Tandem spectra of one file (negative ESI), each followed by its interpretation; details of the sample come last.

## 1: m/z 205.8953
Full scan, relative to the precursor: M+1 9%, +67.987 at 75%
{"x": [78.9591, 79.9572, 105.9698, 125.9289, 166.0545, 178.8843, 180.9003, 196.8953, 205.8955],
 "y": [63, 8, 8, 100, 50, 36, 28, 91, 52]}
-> Likely inorganic or metal-containing ion. Estimated probability 0.80. Eluted at 5.6 min. Collision energy 40.

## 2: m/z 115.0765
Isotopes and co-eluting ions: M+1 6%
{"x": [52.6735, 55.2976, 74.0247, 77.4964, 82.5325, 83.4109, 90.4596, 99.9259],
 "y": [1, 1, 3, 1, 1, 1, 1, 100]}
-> Ion formula probably C6H11O2-. Much of the strong signal is not assigned to this ion. Eluted at 5.6 min. Collision energy 40.

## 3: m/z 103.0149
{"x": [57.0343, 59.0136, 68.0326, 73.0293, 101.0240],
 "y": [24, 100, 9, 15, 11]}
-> Ion C2H3N2O3-, likely [M-H]- of C2H4N2O3; structure open. The spectrum may be mixed. Eluted at 5.9 min. Collision energy 40.

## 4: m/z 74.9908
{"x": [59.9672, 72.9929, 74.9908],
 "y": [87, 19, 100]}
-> Tentatively Thioacetic acid, CC(=O)S (C2H4OS, [M-H]-). This scan alone may not settle the call. Estimated probability 0.69. The spectrum may be mixed. Eluted at 5.8 min. Collision energy 40.
Possible structures for C2H4OS [M-H]- (probability): 0.69 Thioacetic acid, CC(=O)S | 0.31 something else

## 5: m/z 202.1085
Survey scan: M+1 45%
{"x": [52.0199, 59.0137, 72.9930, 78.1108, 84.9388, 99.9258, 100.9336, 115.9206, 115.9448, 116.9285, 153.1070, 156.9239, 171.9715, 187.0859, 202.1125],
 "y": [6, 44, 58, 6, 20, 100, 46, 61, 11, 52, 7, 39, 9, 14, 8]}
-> No annotation. Eluted at 5.9 min. Collision energy 40.

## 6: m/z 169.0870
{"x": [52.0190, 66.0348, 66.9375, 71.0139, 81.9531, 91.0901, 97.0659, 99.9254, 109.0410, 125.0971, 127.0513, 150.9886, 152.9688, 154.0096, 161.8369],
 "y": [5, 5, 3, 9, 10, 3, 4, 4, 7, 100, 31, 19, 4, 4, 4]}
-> Ion formula probably C9H13O3-. This spectrum alone may not be enough to confirm it. Estimated probability 0.84. The spectrum may be mixed. Eluted at 5.5 min. Collision energy 40.
Peak formulas, by exact mass: 125.0971 = C8H13O- | 71.0139 = C3H3O2-

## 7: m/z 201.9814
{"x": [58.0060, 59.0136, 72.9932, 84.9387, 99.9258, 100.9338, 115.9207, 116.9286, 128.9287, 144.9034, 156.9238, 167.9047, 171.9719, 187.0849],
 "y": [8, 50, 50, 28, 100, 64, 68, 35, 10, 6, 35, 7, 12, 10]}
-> Likely inorganic or metal-containing ion. Estimated probability 0.65. The spectrum may be mixed. Eluted at 5.9 min. Collision energy 40.

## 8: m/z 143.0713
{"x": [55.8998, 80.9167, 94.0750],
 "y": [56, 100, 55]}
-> Ion formula probably C7H11O3-. The spectrum may be mixed. Eluted at 5.9 min. Collision energy 40.

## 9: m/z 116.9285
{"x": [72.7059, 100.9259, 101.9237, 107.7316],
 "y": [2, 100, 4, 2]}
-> Likely inorganic or metal-containing ion. Estimated probability 0.80. Eluted at 5.6 min. Collision energy 40.

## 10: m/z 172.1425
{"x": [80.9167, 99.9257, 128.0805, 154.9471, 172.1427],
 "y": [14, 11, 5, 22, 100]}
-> Composition C10H19O2-; not identified further. What was isolated is the M+1 isotope of that ion. Eluted at 5.8 min. Collision energy 40.

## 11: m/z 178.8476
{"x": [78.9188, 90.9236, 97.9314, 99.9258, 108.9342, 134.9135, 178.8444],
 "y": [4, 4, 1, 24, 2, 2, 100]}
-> Likely inorganic or metal-containing ion. Estimated probability 0.80. The spectrum may be mixed. Eluted at 5.8 min. Collision energy 40.

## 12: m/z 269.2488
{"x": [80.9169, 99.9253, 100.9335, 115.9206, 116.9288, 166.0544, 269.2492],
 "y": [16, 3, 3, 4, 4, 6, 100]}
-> Ion formula probably C17H33O2-. Eluted at 5.6 min. Collision energy 40.

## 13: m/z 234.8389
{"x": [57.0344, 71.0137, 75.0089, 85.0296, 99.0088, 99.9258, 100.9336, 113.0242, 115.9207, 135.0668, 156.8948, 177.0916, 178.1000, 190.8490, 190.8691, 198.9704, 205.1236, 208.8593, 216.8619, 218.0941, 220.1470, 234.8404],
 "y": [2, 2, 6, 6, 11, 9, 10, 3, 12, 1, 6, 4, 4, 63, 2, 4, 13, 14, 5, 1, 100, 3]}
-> Precursor loses CO2 to 190.8490. The spectrum may be mixed. Eluted at 5.7 min. Collision energy 40.

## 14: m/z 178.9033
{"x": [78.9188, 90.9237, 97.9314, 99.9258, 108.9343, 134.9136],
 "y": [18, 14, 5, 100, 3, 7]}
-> Likely inorganic or metal-containing ion. Estimated probability 0.80. The spectrum may be mixed. Eluted at 5.9 min. Collision energy 40.

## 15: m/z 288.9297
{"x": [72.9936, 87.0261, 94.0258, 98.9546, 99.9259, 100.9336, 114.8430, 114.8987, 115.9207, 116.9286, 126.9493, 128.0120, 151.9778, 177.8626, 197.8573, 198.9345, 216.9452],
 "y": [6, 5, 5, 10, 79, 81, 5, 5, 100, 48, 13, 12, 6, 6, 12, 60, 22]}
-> Likely inorganic or metal-containing ion. Estimated probability 0.80. Eluted at 5.6 min. Collision energy 40.

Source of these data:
Acquired on: Thermo Q Exactive HF-X Orbitrap
Run type: pooled QC
Method: negative ion data-dependent MS/MS
Run details: material: Blood (serum); chromatography: HILIC; SeQuant ZIC- pHILIC (150 x 2.1mm,5um)
Project: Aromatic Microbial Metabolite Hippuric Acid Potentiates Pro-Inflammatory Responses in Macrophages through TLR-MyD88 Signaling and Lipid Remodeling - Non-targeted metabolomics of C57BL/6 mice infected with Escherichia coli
